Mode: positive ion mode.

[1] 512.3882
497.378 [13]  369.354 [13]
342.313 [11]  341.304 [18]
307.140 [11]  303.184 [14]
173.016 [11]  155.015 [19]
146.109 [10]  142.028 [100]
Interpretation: Ion formula probably C29H55NO4P+. This scan alone may not settle the call. Elutes at 11.3 min.
Peak assignments: 369.354: C27H45+ (C2H10NO4P lost)

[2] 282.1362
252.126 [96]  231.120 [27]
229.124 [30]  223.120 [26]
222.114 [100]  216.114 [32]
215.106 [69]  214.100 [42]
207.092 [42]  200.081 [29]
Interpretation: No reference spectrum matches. Formula: undetermined. Neutral losses: CH2O to 252.126, C2H4O2 to 222.114. Elutes at 11.6 min.

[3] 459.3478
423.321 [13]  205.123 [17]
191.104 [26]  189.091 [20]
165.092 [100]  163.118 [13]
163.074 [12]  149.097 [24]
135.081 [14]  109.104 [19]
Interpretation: Ion formula probably C29H47O4+. Elutes at 12.7 min.
Peak assignments: 135.081: C9H11O+; 149.097: C10H13O+; 163.074: C10H11O2+; 165.092: C10H13O2+; 189.091: C12H13O2+; 205.123: C13H17O2+

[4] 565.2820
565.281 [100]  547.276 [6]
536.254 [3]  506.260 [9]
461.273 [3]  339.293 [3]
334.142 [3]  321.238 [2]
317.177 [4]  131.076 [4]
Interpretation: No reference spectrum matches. Formula: undetermined. Neutral losses: H2O to 547.276. Elutes at 11.2 min.

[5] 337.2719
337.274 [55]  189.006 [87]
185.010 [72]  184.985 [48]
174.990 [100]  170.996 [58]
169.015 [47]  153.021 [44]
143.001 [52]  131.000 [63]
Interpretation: Composition C19H38NaO3+; not identified further. Another ion of the same compound would help confirm this. Much of the strong signal is not assigned to this ion. Elutes at 12.0 min.

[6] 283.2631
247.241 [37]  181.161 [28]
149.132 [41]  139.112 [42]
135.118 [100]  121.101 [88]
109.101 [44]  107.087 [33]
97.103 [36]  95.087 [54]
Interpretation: Composition C18H35O2+; not identified further. This scan alone may not settle the call. Elutes at 12.6 min.
Peak assignments: 95.087: C7H11+ (C11H24O2 lost); 97.103: C7H13+ (C11H22O2 lost); 107.087: C8H11+ (C10H24O2 lost); 109.101: C8H13+ (C10H22O2 lost); 121.101: C9H13+ (C9H22O2 lost); 135.118: C10H15+ (C8H20O2 lost); 139.112: C9H15O+ (C9H20O lost); 149.132: C11H17+ (C7H18O2 lost); 181.161: C12H21O+ (C6H14O lost); 247.241: C18H31+ (2 H2O lost)
Candidates for C18H34O2 [M+H]+, with the chance of each: CC(CCCC(C)(C)O)C1CCC2C(O)CCCC12C (6%); 2-methylpropyl tetradec-7-enoate, CCCCCCC=CCCCCCC(=O)OCC(C)C (3%); none of these (91%)

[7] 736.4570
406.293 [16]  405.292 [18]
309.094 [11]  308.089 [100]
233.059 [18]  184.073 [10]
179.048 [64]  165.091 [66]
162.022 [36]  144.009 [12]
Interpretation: Ion C39H66N3O8S+, likely [M+H]+ of C39H65N3O8S; structure open. This scan alone may not settle the call. Elutes at 11.8 min.
Peak assignments: 162.022: C5H8NO3S+; 165.091: C10H13O2+; 184.073: C7H10N3O3+

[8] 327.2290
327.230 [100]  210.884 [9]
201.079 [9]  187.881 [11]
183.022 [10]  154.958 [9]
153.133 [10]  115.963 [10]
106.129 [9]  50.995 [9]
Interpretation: Ion formula probably C20H32NaO2+. This scan alone may not settle the call. Elutes at 12.5 min.

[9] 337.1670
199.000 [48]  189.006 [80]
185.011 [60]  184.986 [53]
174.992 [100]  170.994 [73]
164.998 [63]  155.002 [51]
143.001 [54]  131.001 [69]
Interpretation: Likely metal adduct ion. Elutes at 11.9 min.

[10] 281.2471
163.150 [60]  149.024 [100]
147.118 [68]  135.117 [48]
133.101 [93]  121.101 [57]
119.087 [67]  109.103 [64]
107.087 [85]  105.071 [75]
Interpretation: Composition C18H33O2+; not identified further. Elutes at 11.9 min.
Peak assignments: 105.071: C8H9+ (C10H24O2 lost); 107.087: C8H11+ (C10H22O2 lost); 109.103: C8H13+ (C10H20O2 lost); 119.087: C9H11+ (C9H22O2 lost); 121.101: C9H13+ (C9H20O2 lost); 133.101: C10H13+ (C8H20O2 lost); 135.117: C10H15+ (C8H18O2 lost); 147.118: C11H15+ (C7H18O2 lost)

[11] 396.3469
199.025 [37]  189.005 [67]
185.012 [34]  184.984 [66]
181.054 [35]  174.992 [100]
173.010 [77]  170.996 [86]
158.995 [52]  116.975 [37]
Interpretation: Ion formula probably C24H46NO3+. Much of the strong signal is not assigned to this ion. Elutes at 12.5 min.

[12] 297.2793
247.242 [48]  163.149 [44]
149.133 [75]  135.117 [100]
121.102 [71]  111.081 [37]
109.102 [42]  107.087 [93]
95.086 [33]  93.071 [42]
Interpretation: A weak lead: FA 18:1 methyl ester, C19H36O2, [M+H]+. Elutes at 12.0 min.
Peak assignments: 93.071: C7H9+; 95.086: C7H11+; 107.087: C8H11+ (C11H26O2 lost); 109.102: C8H13+ (C11H24O2 lost); 111.081: C7H11O+ (C12H26O lost); 121.102: C9H13+ (C10H24O2 lost); 135.117: C10H15+ (C9H22O2 lost); 149.133: C11H17+ (C8H20O2 lost); 163.149: C12H19+ (C7H18O2 lost); 247.242: C18H31+ (CH6O2 lost)

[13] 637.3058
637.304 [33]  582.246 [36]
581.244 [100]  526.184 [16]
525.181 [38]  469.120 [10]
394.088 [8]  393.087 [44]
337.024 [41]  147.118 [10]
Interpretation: Ion formula probably C33H51O8P2+. Elutes at 12.3 min.
Peak assignments: 147.118: C11H15+; 393.087: C15H23O8P2+; 469.120: C21H27O8P2+ (C12H24 lost); 525.181: C25H35O8P2+ (C8H16 lost); 581.244: C29H43O8P2+ (C4H8 lost); 637.304: precursor

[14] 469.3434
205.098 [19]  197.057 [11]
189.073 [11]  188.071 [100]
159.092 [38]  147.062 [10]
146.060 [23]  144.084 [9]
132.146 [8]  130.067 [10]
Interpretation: Probably FA 18:1 amide of tryptophan, C29H44N2O3, as [M+H]+. Elutes at 12.2 min.
Peak assignments: 146.060: C9H8NO+; 159.092: C10H11N2+; 188.071: C11H10NO2+; 205.098: C11H13N2O2+

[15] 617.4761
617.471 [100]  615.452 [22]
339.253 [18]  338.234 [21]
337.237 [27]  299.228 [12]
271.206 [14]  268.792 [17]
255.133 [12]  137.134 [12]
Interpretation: Ion formula probably C36H66NaO6+. This scan alone may not settle the call. Elutes at 13.4 min.

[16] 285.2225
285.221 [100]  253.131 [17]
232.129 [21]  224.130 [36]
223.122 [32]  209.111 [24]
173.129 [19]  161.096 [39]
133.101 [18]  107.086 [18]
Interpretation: Ion formula probably C20H29O+. Much of the strong signal is not assigned to this ion. Elutes at 11.3 min.

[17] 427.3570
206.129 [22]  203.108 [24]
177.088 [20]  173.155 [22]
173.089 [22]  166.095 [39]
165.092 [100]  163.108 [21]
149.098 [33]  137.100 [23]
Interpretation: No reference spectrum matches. Formula: undetermined. Elutes at 12.2 min.

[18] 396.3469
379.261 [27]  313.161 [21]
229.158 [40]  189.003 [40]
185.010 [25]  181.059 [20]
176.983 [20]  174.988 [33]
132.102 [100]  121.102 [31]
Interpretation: Ion formula probably C24H46NO3+. Much of the strong signal is not assigned to this ion. Elutes at 12.6 min.

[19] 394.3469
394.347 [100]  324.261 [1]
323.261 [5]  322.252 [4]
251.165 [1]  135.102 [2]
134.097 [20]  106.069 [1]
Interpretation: [M+H]+ of C28H43N, probably DODPA, CC(C)(C)CC(C)(C)c1ccc(Nc2ccc(C(C)(C)CC(C)(C)C)cc2)cc1. Elutes at 14.1 min.
Peak assignments: 134.097: C9H12N+; 322.252: C23H32N+ (*C(C)(C)c1ccc(Nc2ccc(C(C)(C)CC(C)(C)C)cc2)cc1); 394.347: precursor
Candidates for C28H43N [M+H]+, with the chance of each: DODPA, CC(C)(C)CC(C)(C)c1ccc(Nc2ccc(C(C)(C)CC(C)(C)C)cc2)cc1 (71%); CCCCCC(C)(C)c1ccc(Nc2ccc(C(C)(C)CCCCC)cc2)cc1 (12%); CCC(C)(C)C(C)(C)c1ccc(Nc2ccc(C(C)(C)C(C)(C)CC)cc2)cc1 (4%); none of these (13%)

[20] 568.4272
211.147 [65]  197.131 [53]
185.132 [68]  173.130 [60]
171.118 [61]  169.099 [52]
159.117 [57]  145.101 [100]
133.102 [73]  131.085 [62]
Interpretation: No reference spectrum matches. Formula: undetermined. Elutes at 13.5 min.

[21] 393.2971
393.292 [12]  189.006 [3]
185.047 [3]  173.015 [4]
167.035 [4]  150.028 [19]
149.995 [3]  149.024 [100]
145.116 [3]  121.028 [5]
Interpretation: Ion formula probably C22H42NaO4+. This scan alone may not settle the call. Elutes at 13.4 min.

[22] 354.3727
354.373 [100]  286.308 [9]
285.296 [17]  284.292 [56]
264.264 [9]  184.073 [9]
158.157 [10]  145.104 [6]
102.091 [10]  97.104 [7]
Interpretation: [M+H]+ of C23H47NO; probably amylamine-C18:0, CCCCCCCCCCCCCCCCCC(=O)NCCCCC or a near isomer. Elutes at 13.8 min.

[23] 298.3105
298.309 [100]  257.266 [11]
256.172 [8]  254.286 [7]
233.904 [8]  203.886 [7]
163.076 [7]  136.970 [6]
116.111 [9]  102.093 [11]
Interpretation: Ion formula probably C19H40NO+. Elutes at 12.9 min.

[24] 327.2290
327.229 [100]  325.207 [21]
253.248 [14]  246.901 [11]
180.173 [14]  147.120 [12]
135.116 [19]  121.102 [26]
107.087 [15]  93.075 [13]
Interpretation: Ion formula probably C20H32NaO2+. This scan alone may not settle the call. Elutes at 12.4 min.

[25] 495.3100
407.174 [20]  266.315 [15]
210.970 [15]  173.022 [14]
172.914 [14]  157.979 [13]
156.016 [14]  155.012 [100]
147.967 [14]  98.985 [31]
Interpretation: Ion formula probably C24H48O8P+. This scan alone may not settle the call. Much of the strong signal is not assigned to this ion. Elutes at 11.1 min.

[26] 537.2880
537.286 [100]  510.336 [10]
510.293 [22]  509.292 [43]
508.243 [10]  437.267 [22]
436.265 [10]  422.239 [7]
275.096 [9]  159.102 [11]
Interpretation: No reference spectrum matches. Formula: undetermined. Neutral losses: CO to 509.292. Elutes at 11.8 min.

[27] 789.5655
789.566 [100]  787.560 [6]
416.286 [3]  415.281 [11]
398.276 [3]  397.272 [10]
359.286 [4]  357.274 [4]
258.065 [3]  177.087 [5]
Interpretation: [M+Na]+ of C48H78O7; probably CC(CCC(=O)O)C1CCC2C3C(O)CC4CC(OC(=O)CCC(C)C5CCC6C7CCC8CC(O)CCC8(C)C7CC(O)C56C)CCC4(C)C3CCC12C or a near isomer. This scan alone may not settle the call. Elutes at 13.3 min.
Peak assignments: 177.087: C9H14NaO2+; 357.274: C22H38NaO2+
Candidates for C48H78O7 [M+Na]+, with the chance of each: CC(CCC(=O)O)C1CCC2C3C(O)CC4CC(OC(=O)CCC(C)C5CCC6C7CCC8CC(O)CCC8(C)C7CC(O)C56C)CCC4(C)C3CCC12C (13%); CC(CCC(=O)OC1CCC2(C)C(CCC3C2CC(O)C2(C)C(C(C)CCC(=O)O)CCC32)C1)C1CCC2C3CCC4CC(O)CCC4(C)C3CC(O)C12C (7%); CC(CCC(=O)OC1CCC2(C)C(C1)CC(O)C1C2CCC2(C)C(C(C)CCC(=O)O)CCC12)C1CCC2C3C(O)CC4CC(O)CCC4(C)C3CCC12C (5%); CC(CCC(=O)OC1CC2CC(O)CCC2(C)C2CCC3(C)C(C(C)CCC(=O)O)CCC3C12)C1CCC2C3C(O)CC4CC(O)CCC4(C)C3CCC12C (3%); none of these (72%)

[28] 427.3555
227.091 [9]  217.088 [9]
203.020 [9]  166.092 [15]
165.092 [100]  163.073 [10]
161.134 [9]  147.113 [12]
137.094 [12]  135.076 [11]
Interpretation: Ion formula probably C29H47O2+. Elutes at 13.1 min.
Peak assignments: 137.094: C9H13O+; 161.134: C12H17+; 165.092: C10H13O2+
Candidates for C29H46O2 [M+H]+, with the chance of each: Cc1c(C)c2c(c(C)c1O)CCC(C)(CCCC(C)CC=CC(C)C=CCC(C)C)O2 (11%); CC(C)=CCCC(C)=CCCC(C)CCCC1(C)CCc2c(C)c(O)c(C)c(C)c2O1 (8%); CC(C)=CCCC(C)CCCC(C)=CCCC1(C)CCc2c(C)c(O)c(C)c(C)c2O1 (in silico) (4%); none of these (77%)

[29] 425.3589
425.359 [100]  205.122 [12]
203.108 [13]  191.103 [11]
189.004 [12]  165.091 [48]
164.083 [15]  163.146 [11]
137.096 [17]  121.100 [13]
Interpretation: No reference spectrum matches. Formula: undetermined. Elutes at 13.8 min.

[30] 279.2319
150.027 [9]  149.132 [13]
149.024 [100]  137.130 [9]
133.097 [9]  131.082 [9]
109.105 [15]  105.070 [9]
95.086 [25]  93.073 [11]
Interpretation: Composition C18H31O2+; not identified further. This scan alone may not settle the call. Much of the strong signal is not assigned to this ion. Elutes at 11.2 min.

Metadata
Organism: Homo sapiens
MS platform: maXis
Study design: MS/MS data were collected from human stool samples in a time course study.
Method: maXis instrument, MS/MS
Material: stool
Title: Human Stool Study from Human Stool
